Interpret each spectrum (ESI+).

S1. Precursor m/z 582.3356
133.0640: 4.9 C9H9O+
175.1101: 3.7
225.1262: 3.9
253.1213: 3.4
267.1726: 8.1 C19H23O+
277.1572: 4.0 C20H21O+
285.1830: 3.7
295.1676: 18.8 C20H23O2+
296.1702: 4.4
313.1793: 100.0 C20H25O3+
314.1814: 23.5
355.1887: 4.4 C22H27O4+
ID: C34H48NO7+; most likely C34H44O7 as [M+NH4]+. No structure assigned. Class: Prenol lipids. Estimated probability 0.89. tR 594 s.

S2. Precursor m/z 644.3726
151.1110: 15.3 C10H15O+
161.0951: 5.2 C11H13O+
227.1057: 5.0 C15H15O2+
237.1629: 5.2 C18H21+
247.1465: 8.3 C19H19+
251.1418: 5.3 C18H19O+
265.1578: 18.2 C19H21O+
275.1414: 9.3 C20H19O+
283.1685: 12.0 C19H23O2+
293.1529: 36.5 C20H21O2+
294.1557: 8.7
311.1642: 100.0 C20H23O3+
312.1668: 19.0
399.2154: 6.5 C24H31O5+
ID: C36H54NO9+; most likely C36H50O9 as [M+NH4]+. No structure assigned. Class: Prenol lipids. A better scan would help confirm this. Estimated probability 0.90. tR 594 s.

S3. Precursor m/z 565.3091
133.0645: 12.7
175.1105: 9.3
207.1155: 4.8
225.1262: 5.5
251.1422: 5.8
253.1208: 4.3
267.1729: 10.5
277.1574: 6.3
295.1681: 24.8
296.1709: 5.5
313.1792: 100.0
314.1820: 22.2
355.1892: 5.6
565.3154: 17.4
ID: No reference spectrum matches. Formula candidates: C34H46O5P+ (score 0.08, explains 100%). tR 595 s.

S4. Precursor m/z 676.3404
107.0486: 16.2 C7H7O+
149.0955: 31.0 C10H13O+
161.0952: 6.6 C11H13O+
237.1620: 6.2 C18H21+
247.1469: 8.9 C19H19+
251.1414: 6.5 C18H19O+
265.1577: 22.4 C19H21O+
275.1418: 11.8 C20H19O+
283.1675: 12.2 C19H23O2+
293.1529: 42.9 C20H21O2+
294.1552: 9.7
311.1634: 100.0 C20H23O3+
312.1662: 22.2
599.2993: 6.7 C37H43O7+ (C2H7NO2 lost)
ID: Tentative composition C39H50NO9+. A better scan would help confirm this. Estimated probability 0.73. tR 595 s.

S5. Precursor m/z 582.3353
133.0637: 6.2 C9H9O+
175.1103: 5.4 C12H15O+
225.1263: 3.4
253.1214: 3.5
267.1725: 7.8 C19H23O+
277.1566: 4.1 C20H21O+
285.1846: 3.8
295.1675: 19.2 C20H23O2+
296.1709: 3.7
313.1790: 100.0 C20H25O3+
314.1823: 24.1
355.1884: 4.9 C22H27O4+
ID: C34H48NO7+; most likely C34H44O7 as [M+NH4]+. No structure assigned. A better scan would help confirm this. Estimated probability 0.81. tR 595 s.

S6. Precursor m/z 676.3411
107.0487: 14.6 C7H7O+
149.0953: 28.3 C10H13O+
161.0951: 6.0 C11H13O+
247.1467: 7.9 C19H19+
251.1411: 5.7 C18H19O+
265.1574: 19.8 C19H21O+
275.1420: 11.0 C20H19O+
283.1682: 11.7 C19H23O2+
293.1523: 39.2 C20H21O2+
294.1554: 8.0
311.1636: 100.0 C20H23O3+
312.1662: 20.9
475.2101: 5.4 C29H31O6+
599.2991: 7.2 C37H43O7+ (C2H7NO2 lost)
ID: C39H50NO9+; most likely C39H46O9 as [M+NH4]+. No structure assigned. A better scan would help confirm this. Estimated probability 0.75. tR 596 s.

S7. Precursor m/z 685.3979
102.0901: 7.5 C5H12NO+
175.1110: 6.5 C12H15O+
247.1512: 5.8 C12H23O5+
265.1613: 11.2
283.1641: 8.7 C14H23N2O4+
293.1580: 6.4 C13H25O7+
294.1575: 5.4
311.1602: 26.5
312.1638: 15.3 C12H26NO8+
517.2032: 12.2
607.4269: 9.5
682.3008: 4.9
683.3075: 11.9
685.4042: 100.0 precursor
ID: Tentative composition C38H57N2O9+. Another ion of the same compound would help confirm this. Estimated probability 0.57. tR 597 s.

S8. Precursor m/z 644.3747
151.1113: 13.7 C10H15O+
161.0951: 4.5 C11H13O+
237.1629: 5.0 C18H21+
247.1471: 7.9 C19H19+
251.1420: 5.3 C18H19O+
265.1578: 16.5 C19H21O+
275.1418: 9.1 C20H19O+
283.1680: 10.5 C19H23O2+
293.1535: 38.0 C20H21O2+
294.1559: 7.6
311.1652: 100.0 C20H23O3+
312.1668: 19.4
399.2162: 6.7 C24H31O5+
567.3325: 5.1 C34H47O7+ (C2H7NO2 lost)
ID: C36H54NO9+; most likely C36H50O9 as [M+NH4]+. No structure assigned. A better scan would help confirm this. Estimated probability 0.79. tR 599 s.

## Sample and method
Sample origin: Euphorbia lathyris
Acquired on: Maxis II q-TOF
Preparation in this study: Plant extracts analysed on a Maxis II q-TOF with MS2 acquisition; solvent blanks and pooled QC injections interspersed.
This injection: material: stem
Data set: Various plant parts
Tags: Euphorbia, LC-MS
